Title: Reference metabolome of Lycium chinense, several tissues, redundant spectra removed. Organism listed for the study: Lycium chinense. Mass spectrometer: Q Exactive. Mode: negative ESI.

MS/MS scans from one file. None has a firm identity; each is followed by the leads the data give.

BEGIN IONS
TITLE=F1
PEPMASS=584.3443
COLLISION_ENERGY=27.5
59.014 10 C2H3O2-
61.988 100
101.941 1
186.028 1
250.129 1
404.839 1
485.166 1
489.077 1
END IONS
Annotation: Best ion formula, uncertain: C30H50NO10-.

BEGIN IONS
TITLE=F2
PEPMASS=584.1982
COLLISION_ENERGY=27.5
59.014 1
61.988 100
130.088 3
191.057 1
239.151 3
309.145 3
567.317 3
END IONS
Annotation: Ranked ion formulas (unconfirmed): C26H34NO14- (score 0.89, explains 82%).

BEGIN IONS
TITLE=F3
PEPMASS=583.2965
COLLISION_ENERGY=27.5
59.014 35 C2H3O2-
61.988 17
71.014 24 C3H3O2-
73.029 9 C3H5O2-
85.030 11 C4H5O2-
101.024 20 C4H5O3-
113.025 10 C5H5O3-
150.032 16 C8H6O3-•
165.056 16 C9H9O3-
583.297 100 C26H47O14- (precursor)
END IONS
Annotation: Best ion formula, uncertain: C26H47O14-.

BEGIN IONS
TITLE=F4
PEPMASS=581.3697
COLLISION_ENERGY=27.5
59.014 100 C2H3O2-
277.217 4
END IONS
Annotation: Best ion formula, uncertain: C32H53O9-.

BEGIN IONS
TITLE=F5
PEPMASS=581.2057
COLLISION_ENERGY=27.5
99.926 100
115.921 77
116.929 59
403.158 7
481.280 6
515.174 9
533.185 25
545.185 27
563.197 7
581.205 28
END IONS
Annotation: Losses from the precursor: 2 H2O to 545.185.

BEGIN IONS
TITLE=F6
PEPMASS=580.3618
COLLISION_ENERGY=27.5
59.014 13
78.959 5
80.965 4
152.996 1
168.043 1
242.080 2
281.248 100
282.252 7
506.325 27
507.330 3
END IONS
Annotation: The ion is C28H55NO9P-.

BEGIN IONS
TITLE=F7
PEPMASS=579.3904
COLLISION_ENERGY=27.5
99.009 21 C4H3O3-
163.113 12 C11H15O-
181.124 22 C11H17O2-
199.134 33 C11H19O3-
207.103 31 C12H15O3-
225.113 85 C12H17O4-
243.123 23
279.233 89
317.160 26 C15H25O7-
579.390 100 C33H55O8- (precursor)
END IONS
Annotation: The ion is C33H55O8-.

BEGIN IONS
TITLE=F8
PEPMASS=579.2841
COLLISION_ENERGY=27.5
78.959 9
79.957 11
80.965 63 HO3S-
94.981 14 CH3O3S-
96.960 9 HO4S-
164.986 10 C4H5O5S-
225.007 14
281.248 27
506.324 16
579.284 100 C27H47O11S- (precursor)
END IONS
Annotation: Likely the lipid SQMG 18:2 (C27H48O11S, [M-H]-).
